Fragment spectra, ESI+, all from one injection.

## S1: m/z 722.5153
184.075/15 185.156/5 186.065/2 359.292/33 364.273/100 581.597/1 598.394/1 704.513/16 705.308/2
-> Best ion formula, uncertain: C41H73NO7P+. This scan alone may not settle the call. Elutes at 19.1 min.

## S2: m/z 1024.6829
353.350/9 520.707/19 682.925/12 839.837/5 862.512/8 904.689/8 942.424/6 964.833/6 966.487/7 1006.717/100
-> Best ion formula, uncertain: C52H98NO18+. This scan alone may not settle the call. Much of the strong signal is not assigned to this ion. Elutes at 18.0 min.

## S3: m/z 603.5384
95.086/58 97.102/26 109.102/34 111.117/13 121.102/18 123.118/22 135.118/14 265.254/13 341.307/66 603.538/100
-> C39H71O4+; most likely C39H72O5 as [M+H-H2O]+. No structure assigned. (p = 0.89). Elutes at 18.2 min.
Peak formulas, by exact mass: 95.086 = C7H11+; 97.102 = C7H13+; 109.102 = C8H13+; 111.117 = C8H15+; 121.102 = C9H13+; 123.118 = C9H15+; 135.118 = C10H15+; 265.254 = C18H33O+; 341.307 = C21H41O3+; 603.538 = precursor

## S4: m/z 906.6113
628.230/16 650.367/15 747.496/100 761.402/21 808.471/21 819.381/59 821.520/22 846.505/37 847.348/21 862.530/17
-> Best ion formula, uncertain: C47H89NO13P+. This scan alone may not settle the call. Much of the strong signal is not assigned to this ion. Elutes at 18.2 min.

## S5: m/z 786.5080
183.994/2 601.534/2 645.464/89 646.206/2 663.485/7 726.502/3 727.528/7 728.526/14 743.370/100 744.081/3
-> Best ion formula, uncertain: C43H74NNaO8P+. This scan alone may not settle the call. Elutes at 18.3 min.

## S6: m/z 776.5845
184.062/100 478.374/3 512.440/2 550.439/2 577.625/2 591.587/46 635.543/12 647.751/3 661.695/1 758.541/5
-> Best ion formula, uncertain: C42H83NO9P+. This scan alone may not settle the call. (p = 0.70). Elutes at 18.4 min.
Peak formulas, by exact mass: 184.062 = C8H10NO4+; 635.543 = C36H76O6P+

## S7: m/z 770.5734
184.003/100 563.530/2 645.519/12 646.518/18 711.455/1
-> Best ion formula, uncertain: C43H81NO8P+. Elutes at 18.4 min.

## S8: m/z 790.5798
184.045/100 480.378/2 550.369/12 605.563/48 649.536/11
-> A weak lead: PC O-38:7, C46H80NO7P, [M+H]+. This scan alone may not settle the call. (p = 0.70). Elutes at 19.4 min.
Peak formulas, by exact mass: 550.369 = C31H53NO5P+; 649.536 = C40H74O4P+

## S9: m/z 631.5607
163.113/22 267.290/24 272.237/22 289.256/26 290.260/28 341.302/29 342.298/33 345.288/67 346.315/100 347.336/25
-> Low-mass fragments fit 163.113 C11H15O+. Formula: undetermined. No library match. Elutes at 18.1 min.

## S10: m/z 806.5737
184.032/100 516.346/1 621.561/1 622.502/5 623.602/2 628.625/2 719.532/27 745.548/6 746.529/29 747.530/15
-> A weak lead: PC 38:6, C46H80NO8P, [M+H]+. This scan alone may not settle the call. (p = 0.66). Elutes at 17.9 min.
Peak formulas, by exact mass: 622.502 = C44H64NO+; 746.529 = C44H75O7P+•

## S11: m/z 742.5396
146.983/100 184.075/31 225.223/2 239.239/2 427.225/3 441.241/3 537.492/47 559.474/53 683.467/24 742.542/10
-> Likely the lipid PC 31:0 (C39H78NO8P, [M+Na]+). (p = 0.81). Elutes at 19.5 min.
Peak formulas, by exact mass: 146.983 = C2H5NaO4P+; 537.492 = C34H65O4+; 683.467 = C36H69NaO8P+; 742.542 = precursor

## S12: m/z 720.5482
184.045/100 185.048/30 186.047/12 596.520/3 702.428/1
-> Ranked ion formulas (unconfirmed): C39H80NO6P2+ 0.25. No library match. Elutes at 17.6 min.

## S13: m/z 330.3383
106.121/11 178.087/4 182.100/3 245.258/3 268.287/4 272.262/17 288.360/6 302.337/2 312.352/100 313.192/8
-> Best ion formula, uncertain: C20H44NO2+. Much of the strong signal is not assigned to this ion. Elutes at 18.2 min.

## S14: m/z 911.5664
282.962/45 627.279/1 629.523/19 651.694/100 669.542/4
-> Best ion formula, uncertain: C47H85NaO13P+. Much of the strong signal is not assigned to this ion. Elutes at 18.0 min.

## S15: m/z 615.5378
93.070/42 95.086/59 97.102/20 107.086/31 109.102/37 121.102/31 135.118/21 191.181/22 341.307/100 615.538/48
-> Best ion formula, uncertain: C40H71O4+. Likely class: Glycerolipids. (p = 0.87). Elutes at 17.7 min.
Peak formulas, by exact mass: 93.070 = C7H9+; 95.086 = C7H11+; 97.102 = C7H13+; 107.086 = C8H11+; 109.102 = C8H13+; 121.102 = C9H13+; 135.118 = C10H15+; 191.181 = C14H23+; 341.307 = C21H41O3+; 615.538 = precursor

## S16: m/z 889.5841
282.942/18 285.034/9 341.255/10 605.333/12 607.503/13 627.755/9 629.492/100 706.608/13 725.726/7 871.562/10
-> A weak lead: PI 38:3, C47H85O13P, [M+H]+. This scan alone may not settle the call. (p = 0.69). Elutes at 18.6 min.
Peak formulas, by exact mass: 605.333 = C26H54O13P+; 629.492 = C36H70O6P+; 706.608 = C44H83O4P+•

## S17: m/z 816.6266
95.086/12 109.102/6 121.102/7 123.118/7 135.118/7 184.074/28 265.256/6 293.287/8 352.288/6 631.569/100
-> Low-mass fragments fit 135.118 C10H15+, 123.118 C9H15+, 121.102 C9H13+, 109.102 C8H13+, 95.086 C7H11+. Formula: undetermined. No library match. Elutes at 19.2 min.

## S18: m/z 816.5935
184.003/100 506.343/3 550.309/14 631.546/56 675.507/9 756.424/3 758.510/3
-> Best ion formula, uncertain: C48H83NO7P+. This scan alone may not settle the call. (p = 0.75). Elutes at 19.5 min.
Peak formulas, by exact mass: 184.003 = C3H7NO6P+; 550.309 = C30H47O7P+•; 631.546 = C37H76O5P+

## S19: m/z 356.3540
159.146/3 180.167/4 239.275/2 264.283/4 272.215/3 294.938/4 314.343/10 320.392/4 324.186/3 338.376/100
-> Ion formula C22H46NO2+; adduct and structure open. Much of the strong signal is not assigned to this ion. Elutes at 18.3 min.

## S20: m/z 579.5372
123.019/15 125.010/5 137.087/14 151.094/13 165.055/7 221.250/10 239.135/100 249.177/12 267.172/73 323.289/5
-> Ion formula C37H71O4+; adduct and structure open. This scan alone may not settle the call. Much of the strong signal is not assigned to this ion. Elutes at 18.7 min.

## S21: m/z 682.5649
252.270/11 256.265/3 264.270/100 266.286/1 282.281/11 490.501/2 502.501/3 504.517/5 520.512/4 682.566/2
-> Likely the lipid HexCer 34:1;O2 (C40H77NO8, [M+H-H2O]+). (p = 0.81). Elutes at 19.3 min.
Peak formulas, by exact mass: 252.270 = C17H34N+; 264.270 = C18H34N+; 282.281 = C18H36NO+; 504.517 = C34H66NO+; 682.566 = precursor

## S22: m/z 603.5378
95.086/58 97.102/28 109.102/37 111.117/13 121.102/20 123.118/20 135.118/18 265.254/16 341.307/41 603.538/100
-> C39H71O4+; most likely C39H72O5 as [M+H-H2O]+. No structure assigned. (p = 0.90). Elutes at 17.8 min.
Peak formulas, by exact mass: 95.086 = C7H11+; 97.102 = C7H13+; 109.102 = C8H13+; 111.117 = C8H15+; 121.102 = C9H13+; 123.118 = C9H15+; 135.118 = C10H15+; 265.254 = C18H33O+; 341.307 = C21H41O3+; 603.538 = precursor

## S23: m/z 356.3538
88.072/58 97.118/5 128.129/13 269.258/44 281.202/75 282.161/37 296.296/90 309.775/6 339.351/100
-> Ion formula C22H46NO2+; adduct and structure open. Elutes at 19.3 min.

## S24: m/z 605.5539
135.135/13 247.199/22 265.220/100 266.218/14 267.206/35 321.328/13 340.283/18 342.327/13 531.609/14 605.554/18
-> Ion formula C39H73O4+; adduct and structure open. This scan alone may not settle the call. Much of the strong signal is not assigned to this ion. Elutes at 17.6 min.

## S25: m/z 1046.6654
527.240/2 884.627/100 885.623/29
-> Best ion formula, uncertain: C52H97NNaO18+. Another ion of the same compound would help confirm this. (p = 0.73). Elutes at 18.0 min.
Peak formulas, by exact mass: 885.623 = C48H87NO13+•

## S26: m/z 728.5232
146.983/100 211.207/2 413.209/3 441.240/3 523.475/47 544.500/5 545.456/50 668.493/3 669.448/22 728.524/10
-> C38H76NNaO8P+; most likely C38H76NO8P as [M+Na]+. No structure assigned. (p = 0.90). Elutes at 18.5 min.
Peak formulas, by exact mass: 146.983 = C2H5NaO4P+; 523.475 = C33H63O4+; 545.456 = C33H62NaO4+; 728.524 = precursor

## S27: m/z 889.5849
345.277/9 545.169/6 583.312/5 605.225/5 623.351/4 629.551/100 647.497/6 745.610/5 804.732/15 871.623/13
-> Best ion formula, uncertain: C47H86O13P+. Elutes at 18.0 min.

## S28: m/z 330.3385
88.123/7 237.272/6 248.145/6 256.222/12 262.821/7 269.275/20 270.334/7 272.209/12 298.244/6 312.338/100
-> Best ion formula, uncertain: C20H44NO2+. Much of the strong signal is not assigned to this ion. Elutes at 17.6 min.

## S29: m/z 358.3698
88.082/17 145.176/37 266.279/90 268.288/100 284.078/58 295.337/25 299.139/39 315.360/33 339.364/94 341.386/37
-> Best ion formula, uncertain: C22H48NO2+. Elutes at 18.3 min.

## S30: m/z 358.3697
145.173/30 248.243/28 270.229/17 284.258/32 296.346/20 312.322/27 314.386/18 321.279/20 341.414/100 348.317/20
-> Best ion formula, uncertain: C22H48NO2+. Elutes at 17.8 min.

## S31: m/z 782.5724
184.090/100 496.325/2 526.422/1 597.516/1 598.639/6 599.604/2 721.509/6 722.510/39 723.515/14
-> Likely the lipid PC 36:4 (C44H80NO8P, [M+H]+). This scan alone may not settle the call. (p = 0.76). Elutes at 18.9 min.

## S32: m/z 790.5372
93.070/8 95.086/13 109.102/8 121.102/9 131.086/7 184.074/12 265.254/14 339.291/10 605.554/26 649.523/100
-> Low-mass fragments fit 131.086 C10H11+, 121.102 C9H13+, 109.102 C8H13+, 95.086 C7H11+, 93.070 C7H9+. Formula: undetermined. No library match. Elutes at 19.1 min.

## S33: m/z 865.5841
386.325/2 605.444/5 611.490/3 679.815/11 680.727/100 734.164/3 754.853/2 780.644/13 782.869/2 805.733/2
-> Best ion formula, uncertain: C45H86O13P+. Another ion of the same compound would help confirm this. Much of the strong signal is not assigned to this ion. Elutes at 18.9 min.

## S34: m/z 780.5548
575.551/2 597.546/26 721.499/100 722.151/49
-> Ion formula C42H80NNaO8P+; adduct and structure open. This scan alone may not settle the call. Elutes at 19.0 min.

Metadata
Species: Homo sapiens
Instrument: LTQ Orbitrap Velos
Study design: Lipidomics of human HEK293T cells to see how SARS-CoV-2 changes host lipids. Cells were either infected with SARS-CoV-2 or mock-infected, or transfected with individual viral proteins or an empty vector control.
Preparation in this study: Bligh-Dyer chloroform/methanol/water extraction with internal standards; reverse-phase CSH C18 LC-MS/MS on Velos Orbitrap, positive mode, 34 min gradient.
Time: 48 h
Strain: HEK293T
Material: cells
Treatment: viral protein E plasmid
Dataset: A global lipid map reveals host dependency factors conserved across SARS-CoV-2 variants
MassIVE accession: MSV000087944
